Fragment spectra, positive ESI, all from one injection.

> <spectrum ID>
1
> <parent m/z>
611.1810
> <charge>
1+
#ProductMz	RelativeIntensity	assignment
121.0286	43	C7H5O2+
137.0598	96	C8H9O2+
167.0704	299	C9H11O3+
274.0865	195	C18H12NO2+
359.1176	47	C25H15N2O+
360.1264	106	C25H16N2O+•
371.1184	77	C26H15N2O+
372.1262	115	C26H16N2O+•
375.1489	49	C26H19N2O+
387.1118	61	C26H15N2O2+
388.1211	622	C26H16N2O2+•
403.1446	368	C27H19N2O2+
416.1157	65
431.1395	999	C28H19N2O3+
551.1608	69	C35H23N2O5+ loss of C2H4O2
579.1566	89	C36H23N2O6+ loss of CH4O
ID: Best ion formula, uncertain: C37H27N2O7+. This ion alone may not settle the call. Elutes at 4.5 min.

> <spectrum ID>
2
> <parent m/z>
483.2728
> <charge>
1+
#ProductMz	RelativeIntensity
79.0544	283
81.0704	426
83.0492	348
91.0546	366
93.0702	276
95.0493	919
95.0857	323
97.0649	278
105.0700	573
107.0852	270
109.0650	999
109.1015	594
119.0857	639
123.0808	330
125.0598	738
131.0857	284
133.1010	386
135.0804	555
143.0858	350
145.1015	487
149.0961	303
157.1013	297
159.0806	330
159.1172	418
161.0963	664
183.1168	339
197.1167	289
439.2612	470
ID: Candidate ion formulas, none certain: C22H44O9P+ (score 0.59, explains 95%); C29H39O6+ (score 0.11, explains 95%). If right, neutral C22H43O9P, [M+H]+. If C22H44O9P+: fragments: 197.1167 C11H17O3+, 183.1168 C14H15+, 161.0963 C11H13O+, 159.1172 C12H15+, 159.0806 C11H11O+, 157.1013 C12H13+, 149.0961 C10H13O+, 145.1015 C11H13+, 143.0858 C11H11+, 135.0804 C9H11O+, 133.1010 C10H13+, 131.0857 C10H11+, 125.0598 C7H9O2+, 123.0808 C8H11O+, 119.0857 C9H11+, 109.1015 C8H13+, 109.0650 C7H9O+, 107.0852 C8H11+, 105.0700 C8H9+, 97.0649 C6H9O+, 95.0857 C7H11+, 95.0493 C6H7O+, 93.0702 C7H9+, 91.0546 C7H7+, 83.0492 C5H7O+, 81.0704 C6H9+, 79.0544 C6H7+. Elutes at 4.6 min.

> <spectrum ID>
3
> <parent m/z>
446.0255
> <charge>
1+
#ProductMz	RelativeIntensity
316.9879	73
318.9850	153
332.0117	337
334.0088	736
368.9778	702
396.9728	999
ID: Candidate ion formulas, none certain: C24H13ClNO4S+ (score 0.12, explains 100%). Elutes at 4.6 min.

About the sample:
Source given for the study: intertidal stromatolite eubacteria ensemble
Mass spectrometer: Q Exactive
Preparation in this study: Stromatolite extracts and Combiflash C18 fractions analysed by LC-MS/MS on a Q Exactive.
Sample metadata: setting: intertidal pool
Dataset: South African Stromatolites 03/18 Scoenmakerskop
